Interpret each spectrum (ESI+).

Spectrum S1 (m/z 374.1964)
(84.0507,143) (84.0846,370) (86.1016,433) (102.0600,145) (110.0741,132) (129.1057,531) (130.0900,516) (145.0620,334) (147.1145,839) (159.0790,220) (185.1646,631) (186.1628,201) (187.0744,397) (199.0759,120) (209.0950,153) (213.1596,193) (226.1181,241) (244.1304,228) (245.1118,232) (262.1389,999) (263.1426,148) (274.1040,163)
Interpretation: Small ions: 145.0620 C5H9N2O3+. Retention 123 s.

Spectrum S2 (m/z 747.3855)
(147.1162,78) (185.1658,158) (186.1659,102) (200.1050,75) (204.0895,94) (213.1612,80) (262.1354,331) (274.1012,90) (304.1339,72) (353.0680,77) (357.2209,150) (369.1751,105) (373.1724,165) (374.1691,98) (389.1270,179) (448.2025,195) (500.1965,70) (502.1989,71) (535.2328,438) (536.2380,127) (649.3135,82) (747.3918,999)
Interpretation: C31H55N8O13+; most likely C31H54N8O13 as [M+H]+. No structure assigned. A better scan would help confirm this. Confidence 0.74. Retention 125 s.
Peak assignments: m/z 747.3918 C31H55N8O13+ (precursor); m/z 502.1989 C14H30N8O12+•; m/z 500.1965 C15H30N7O12+; m/z 448.2025 C12H30N7O11+; m/z 374.1691 C14H24N5O7+; m/z 369.1751 C11H25N6O8+; m/z 357.2209 C24H27N3+•; m/z 274.1012 C5H16N5O8+; m/z 262.1354 C17H16N3+; m/z 213.1612 C11H21N2O2+; m/z 204.0895 C9H10N5O+; m/z 185.1658 C10H21N2O+
Possible structures for C31H54N8O13 [M+H]+ (probability): CC(C)CC(NC(=O)C(N)C(C)C)C(=O)NC(CO)C(=O)NCC(=O)NC(CCC(=O)O)C(=O)NC(CC(=O)O)C(=O)NC(CCCCN)C(=O)O: 28%; CCC(C)C(NC(=O)C(N)C(C)C)C(=O)NC(CO)C(=O)NCC(=O)NC(CCC(=O)O)C(=O)NC(CC(=O)O)C(=O)NC(CCCCN)C(=O)O (in silico): 6%; CC(C)CC(NC(=O)C(N)C(C)C)C(=O)NC(CO)C(=O)NC(C)C(=O)NC(CC(=O)O)C(=O)NC(CC(=O)O)C(=O)NC(CCCCN)C(=O)O: 3%; not listed: 63%

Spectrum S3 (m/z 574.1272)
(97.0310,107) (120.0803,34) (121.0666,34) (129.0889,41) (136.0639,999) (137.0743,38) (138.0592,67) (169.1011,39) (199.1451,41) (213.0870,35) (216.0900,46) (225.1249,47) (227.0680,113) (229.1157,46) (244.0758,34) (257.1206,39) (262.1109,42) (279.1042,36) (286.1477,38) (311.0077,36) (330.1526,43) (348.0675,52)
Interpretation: C19H25N7O12P+; most likely C19H24N7O12P as [M+H]+. No structure assigned. A better scan would help confirm this. Confidence 0.72. Retention 130 s.
Peak assignments: m/z 225.1249 C11H17N2O3+
Possible structures for C19H24N7O12P [M+H]+ (probability): Nc1ncnc2c1ncn2C1OC(CO)C(OP(=O)(O)OCC2OC(n3ccc(=O)[nH]c3=O)C(O)C2O)C1O: 19%; Uridylyladenosine, Nc1ncnc2c1ncn2C1OC(COP(=O)(O)OC2C(CO)OC(n3ccc(=O)[nH]c3=O)C2O)C(O)C1O: 9%; Nc1ncnc2c1ncn2C1OC(COP(=O)(O)OC2C(O)C(CO)OC2n2ccc(O)nc2=O)C(O)C1O: 4%; Nc1ncnc2c1ncn2C1OC(CC(OP(=O)(O)O)C2OC(n3ccc(=O)[nH]c3=O)C(O)C2O)C(O)C1O: 3%; Nc1ncnc2c1ncn2C1OC(CC2(n3ccc(=O)[nH]c3=O)OC(COP(=O)(O)O)C(O)C2O)C(O)C1O: 3%; not listed: 62%

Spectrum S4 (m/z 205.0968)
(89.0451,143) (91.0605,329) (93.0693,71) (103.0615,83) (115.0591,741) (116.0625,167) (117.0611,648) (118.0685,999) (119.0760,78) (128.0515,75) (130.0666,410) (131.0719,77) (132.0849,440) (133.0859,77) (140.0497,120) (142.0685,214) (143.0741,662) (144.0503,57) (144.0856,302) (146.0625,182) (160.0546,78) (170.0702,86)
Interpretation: Tentative composition C11H13N2O2+. A better scan would help confirm this. Much of the strong signal is not assigned to this ion. Retention 136 s.

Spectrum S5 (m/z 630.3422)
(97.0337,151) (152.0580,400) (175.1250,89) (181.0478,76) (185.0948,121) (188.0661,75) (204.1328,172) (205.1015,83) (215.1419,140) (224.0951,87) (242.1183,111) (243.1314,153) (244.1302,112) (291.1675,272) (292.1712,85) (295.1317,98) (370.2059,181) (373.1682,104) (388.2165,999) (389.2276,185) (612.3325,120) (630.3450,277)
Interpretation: Tentative composition C27H48N7O10+. Confidence 0.56. Retention 137 s.
Peak assignments: m/z 630.3450 C27H48N7O10+ (precursor); m/z 388.2165 C11H30N7O8+; m/z 370.2059 C11H28N7O7+; m/z 295.1317 C15H15N6O+; m/z 291.1675 C11H23N4O5+; m/z 244.1302 C10H18N3O4+; m/z 243.1314 C6H19N4O6+; m/z 242.1183 C15H16NO2+; m/z 224.0951 C12H10N5+; m/z 215.1419 C13H17N3+•; m/z 205.1015 C16H13+; m/z 185.0948 C11H11N3+•; m/z 152.0580 C5H6N5O+

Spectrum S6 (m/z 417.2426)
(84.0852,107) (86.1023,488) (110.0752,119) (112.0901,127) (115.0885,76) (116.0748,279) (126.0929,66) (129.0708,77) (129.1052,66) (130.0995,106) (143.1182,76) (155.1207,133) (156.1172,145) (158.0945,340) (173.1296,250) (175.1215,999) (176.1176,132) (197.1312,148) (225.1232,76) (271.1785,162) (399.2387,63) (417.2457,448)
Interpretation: C17H33N6O6+; most likely C17H32N6O6 as [M+H]+. No structure assigned. A better scan would help confirm this. Confidence 0.90. Retention 144 s.
Peak assignments: m/z 417.2457 C17H33N6O6+ (precursor); m/z 271.1785 C12H23N4O3+; m/z 173.1296 C8H17N2O2+; m/z 143.1182 C7H15N2O+; m/z 129.0708 C10H9+; m/z 126.0929 C7H12NO+
Possible structures for C17H32N6O6 [M+H]+ (probability): CC(C)CC(NC(=O)CCC(N)C(=O)O)C(=O)NC(CCCN=C(N)N)C(=O)O: 16%; glutamylleucylarginine, CC(C)CC(NC(=O)C(N)CCC(=O)O)C(=O)NC(CCCN=C(N)N)C(=O)O: 4%; not listed: 80%

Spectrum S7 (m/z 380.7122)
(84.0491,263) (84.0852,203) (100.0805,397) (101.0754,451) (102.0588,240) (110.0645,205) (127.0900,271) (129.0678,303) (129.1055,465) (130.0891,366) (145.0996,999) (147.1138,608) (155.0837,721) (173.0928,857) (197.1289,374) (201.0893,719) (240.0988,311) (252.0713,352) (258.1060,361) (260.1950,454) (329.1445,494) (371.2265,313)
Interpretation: Small ions: 173.0928 C7H13N2O3+, 147.1138 C6H15N2O2+. Retention 146 s.

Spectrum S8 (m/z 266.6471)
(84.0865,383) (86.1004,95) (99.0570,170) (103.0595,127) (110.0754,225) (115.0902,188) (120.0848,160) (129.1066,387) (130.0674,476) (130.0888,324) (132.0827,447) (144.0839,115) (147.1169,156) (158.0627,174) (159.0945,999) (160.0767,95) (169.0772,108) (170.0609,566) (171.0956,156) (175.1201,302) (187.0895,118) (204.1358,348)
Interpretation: No annotation. Retention 153 s.

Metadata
Sample origin: Mus musculus
MS platform: maXis 4G
Treatment: taurocholic acid gavage
Material: colon
Extract: methanol-water (7:3)
Title: Bile acids gavage experiment
